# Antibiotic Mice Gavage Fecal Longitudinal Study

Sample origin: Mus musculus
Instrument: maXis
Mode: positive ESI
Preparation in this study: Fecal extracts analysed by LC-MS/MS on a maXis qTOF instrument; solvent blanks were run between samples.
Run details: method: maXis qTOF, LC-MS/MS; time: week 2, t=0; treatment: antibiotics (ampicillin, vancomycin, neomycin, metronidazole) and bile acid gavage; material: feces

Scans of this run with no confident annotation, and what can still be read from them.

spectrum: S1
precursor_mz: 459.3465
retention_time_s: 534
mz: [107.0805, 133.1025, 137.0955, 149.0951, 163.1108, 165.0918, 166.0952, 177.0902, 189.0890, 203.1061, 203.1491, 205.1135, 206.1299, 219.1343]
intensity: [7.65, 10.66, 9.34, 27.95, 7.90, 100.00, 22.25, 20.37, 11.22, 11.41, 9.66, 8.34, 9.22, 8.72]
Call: Best ion formula, uncertain: C29H47O4+. Class: Prenol lipids.
Peaks:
  203.1061 = C13H15O2+
  177.0902 = C11H13O2+
  165.0918 = C10H13O2+
  163.1108 = C11H15O+
  149.0951 = C10H13O+
  137.0955 = C9H13O+

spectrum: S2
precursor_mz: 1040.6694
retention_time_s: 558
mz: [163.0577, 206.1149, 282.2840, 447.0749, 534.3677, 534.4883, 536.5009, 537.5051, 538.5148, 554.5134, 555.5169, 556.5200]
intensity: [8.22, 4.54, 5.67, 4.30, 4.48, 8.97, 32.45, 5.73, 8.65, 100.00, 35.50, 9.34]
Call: Best ion formula, uncertain: C52H98NO19+. Some main peaks are unassigned, so the spectrum may be mixed.

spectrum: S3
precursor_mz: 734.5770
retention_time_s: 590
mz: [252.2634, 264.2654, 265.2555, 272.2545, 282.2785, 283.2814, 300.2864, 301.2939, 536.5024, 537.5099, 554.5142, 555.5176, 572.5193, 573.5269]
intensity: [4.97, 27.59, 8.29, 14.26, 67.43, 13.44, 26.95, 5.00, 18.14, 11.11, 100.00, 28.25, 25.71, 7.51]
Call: C40H80NO10+; most likely C40H79NO10 as [M+H]+. No structure assigned. Class: Sphingolipids. A better scan would help confirm this.
Peaks:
  554.5142 = C34H68NO4+
  536.5024 = C34H66NO3+
  282.2785 = C18H36NO+

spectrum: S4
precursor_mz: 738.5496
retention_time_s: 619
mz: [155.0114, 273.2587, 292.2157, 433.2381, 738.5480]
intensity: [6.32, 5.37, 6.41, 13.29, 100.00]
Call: Composition C40H77NNaO9+; not identified further. Another ion of the same compound would help confirm this.

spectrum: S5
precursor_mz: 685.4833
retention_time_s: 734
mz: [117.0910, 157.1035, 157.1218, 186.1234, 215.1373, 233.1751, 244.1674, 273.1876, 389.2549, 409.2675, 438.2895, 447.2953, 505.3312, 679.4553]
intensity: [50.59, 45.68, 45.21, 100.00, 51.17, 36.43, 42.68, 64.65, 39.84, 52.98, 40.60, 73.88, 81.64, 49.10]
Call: Fragments with one fitting formula: 117.0910 C6H13O2+. Formula: undetermined. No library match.

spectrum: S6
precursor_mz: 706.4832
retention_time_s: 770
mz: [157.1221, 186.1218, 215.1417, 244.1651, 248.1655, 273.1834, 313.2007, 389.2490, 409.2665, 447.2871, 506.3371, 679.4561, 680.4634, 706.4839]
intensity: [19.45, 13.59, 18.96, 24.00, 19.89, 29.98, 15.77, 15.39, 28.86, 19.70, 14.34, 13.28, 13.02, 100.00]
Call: Fragments with one fitting formula: 157.1221 C9H17O2+. Formula: undetermined. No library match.
